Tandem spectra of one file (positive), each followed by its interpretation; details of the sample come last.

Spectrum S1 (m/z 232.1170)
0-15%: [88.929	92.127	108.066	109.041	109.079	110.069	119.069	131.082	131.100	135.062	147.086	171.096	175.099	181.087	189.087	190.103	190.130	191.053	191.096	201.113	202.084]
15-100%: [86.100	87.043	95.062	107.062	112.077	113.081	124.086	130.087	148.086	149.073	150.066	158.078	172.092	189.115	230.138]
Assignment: Ion formula probably C10H18NO5+. Some main peaks are unassigned, so the spectrum may be mixed. It comes off at 10.3 min.

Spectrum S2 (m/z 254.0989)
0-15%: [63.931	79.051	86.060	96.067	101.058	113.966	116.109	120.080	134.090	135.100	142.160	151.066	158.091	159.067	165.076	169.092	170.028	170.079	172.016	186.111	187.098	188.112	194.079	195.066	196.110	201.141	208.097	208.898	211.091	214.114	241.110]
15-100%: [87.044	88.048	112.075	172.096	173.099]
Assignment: Fragments with one fitting formula: 87.044 C4H7O2+, 86.060 C4H8NO+. It comes off at 10.3 min.

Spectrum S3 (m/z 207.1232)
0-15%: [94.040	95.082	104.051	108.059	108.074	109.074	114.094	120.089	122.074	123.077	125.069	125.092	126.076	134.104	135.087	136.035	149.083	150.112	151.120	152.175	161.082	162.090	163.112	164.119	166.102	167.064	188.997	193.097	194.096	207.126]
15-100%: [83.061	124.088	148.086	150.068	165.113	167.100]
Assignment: Ion formula probably C10H15N4O+. This scan alone may not settle the call. It comes off at 10.3 min.
Peaks:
  83.061: C4H7N2+
  94.040: C4H4N3+
  104.051: C7H6N+
  124.088: C6H10N3+ (C4H5NO lost)
  148.086: C8H10N3+ (C2H5NO lost)
  149.083: C7H9N4+ (C3H6O lost)
  150.068: C7H8N3O+ (C3H7N lost)
  161.082: C8H9N4+ (C2H6O lost)
  164.119: C9H14N3+ (HNCO lost)
  165.113: C8H13N4+ (C2H2O lost)
  207.126: C10H15N4O+ precursor

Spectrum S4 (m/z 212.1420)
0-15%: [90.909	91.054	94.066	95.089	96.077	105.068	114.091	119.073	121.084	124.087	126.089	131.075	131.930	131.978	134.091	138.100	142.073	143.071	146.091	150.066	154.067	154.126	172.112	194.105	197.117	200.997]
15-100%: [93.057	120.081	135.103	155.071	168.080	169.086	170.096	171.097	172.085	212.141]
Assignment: Mass differences fit C3H6 to 170.096. Candidate ion formulas, none certain: C15H18N+, score 0.62. The first would be C15H17N as [M+H]+. Under C15H18N+: assigned ions: 172.112 C12H14N+, 170.096 C12H12N+, 168.080 C12H10N+, 120.081 C8H10N+, 94.066 C6H8N+, 91.054 C7H7+. It comes off at 10.4 min.

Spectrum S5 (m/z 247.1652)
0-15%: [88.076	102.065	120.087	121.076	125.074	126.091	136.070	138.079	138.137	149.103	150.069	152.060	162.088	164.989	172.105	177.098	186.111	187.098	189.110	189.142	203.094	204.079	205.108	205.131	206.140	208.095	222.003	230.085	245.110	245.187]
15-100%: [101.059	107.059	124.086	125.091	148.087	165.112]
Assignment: Ion formula probably C12H19N6+. This spectrum alone may not be enough to confirm it. It comes off at 10.4 min.
Peaks:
  107.059: C6H7N2+
  121.076: C7H9N2+
  124.086: C6H10N3+
  138.079: C5H8N5+
  148.087: C8H10N3+ (C4H9N3 lost)
  187.098: C10H11N4+ (C2H8N2 lost)
  206.140: C10H16N5+ (C2H3N lost)

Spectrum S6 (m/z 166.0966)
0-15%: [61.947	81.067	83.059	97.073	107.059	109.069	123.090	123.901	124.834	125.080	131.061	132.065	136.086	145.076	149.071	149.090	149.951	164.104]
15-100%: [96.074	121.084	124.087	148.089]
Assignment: C8H12N3O+; most likely C8H11N3O as [M+H]+. No structure assigned. This scan alone may not settle the call. It comes off at 10.9 min.
Peaks:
  107.059: C6H7N2+ (C2H5NO lost)
  124.087: C6H10N3+ (C2H2O lost)
  131.061: C8H7N2+ (H2O + NH3 lost)
  136.086: C7H10N3+ (CH2O lost)
  149.071: C8H9N2O+ (NH3 lost)

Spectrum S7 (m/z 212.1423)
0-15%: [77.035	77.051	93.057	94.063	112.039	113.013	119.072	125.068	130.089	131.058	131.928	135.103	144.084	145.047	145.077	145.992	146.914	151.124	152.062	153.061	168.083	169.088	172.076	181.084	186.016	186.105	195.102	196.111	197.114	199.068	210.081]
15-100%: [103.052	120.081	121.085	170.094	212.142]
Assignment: Ion formula probably C15H18N+. It comes off at 10.9 min.
Peaks:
  120.081: C8H10N+ (C7H8 lost)
  212.142: C15H18N+ precursor
Structure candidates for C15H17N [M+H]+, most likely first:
  15% N-phenyl-4-propan-2-ylaniline, CC(C)c1ccc(Nc2ccccc2)cc1
  85% not listed

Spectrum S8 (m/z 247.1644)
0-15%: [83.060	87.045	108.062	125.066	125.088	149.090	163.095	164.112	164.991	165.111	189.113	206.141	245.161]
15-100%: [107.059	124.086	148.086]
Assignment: Ion formula probably C11H23N2O4+. This scan alone may not settle the call. Some main peaks are unassigned, so the spectrum may be mixed. It comes off at 11.0 min.

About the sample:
Instrument: maXis
Method: C18 column, positive mode, maXis
Run type: blank
Title: 2015 10 05 BacilliInteractions
